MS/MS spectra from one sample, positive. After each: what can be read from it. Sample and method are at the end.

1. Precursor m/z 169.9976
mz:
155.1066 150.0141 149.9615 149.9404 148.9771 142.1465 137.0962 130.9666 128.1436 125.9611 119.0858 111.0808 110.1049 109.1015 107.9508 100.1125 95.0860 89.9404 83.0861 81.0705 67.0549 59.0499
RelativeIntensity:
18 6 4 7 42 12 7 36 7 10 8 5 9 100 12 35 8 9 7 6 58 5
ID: Likely inorganic or metal-containing ion. A better scan would help confirm this. tR 126 s.

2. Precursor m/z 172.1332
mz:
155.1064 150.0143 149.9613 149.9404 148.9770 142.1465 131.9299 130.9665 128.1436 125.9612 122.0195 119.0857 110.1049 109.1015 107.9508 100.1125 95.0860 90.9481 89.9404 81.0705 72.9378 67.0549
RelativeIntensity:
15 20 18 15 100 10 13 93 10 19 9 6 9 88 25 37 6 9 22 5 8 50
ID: The ion is C9H18NO2+. Much of the strong signal is not assigned to this ion. tR 105 s.

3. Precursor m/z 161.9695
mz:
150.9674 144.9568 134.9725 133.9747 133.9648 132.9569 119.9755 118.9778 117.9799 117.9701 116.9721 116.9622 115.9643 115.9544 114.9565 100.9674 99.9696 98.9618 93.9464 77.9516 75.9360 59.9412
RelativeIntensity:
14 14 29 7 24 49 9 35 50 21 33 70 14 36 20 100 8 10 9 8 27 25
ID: Likely inorganic or metal-containing ion. tR 12 s.

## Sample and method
Acquired on: Q Exactive
Study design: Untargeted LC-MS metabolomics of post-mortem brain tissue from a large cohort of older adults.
Sample: run type: blank
Study: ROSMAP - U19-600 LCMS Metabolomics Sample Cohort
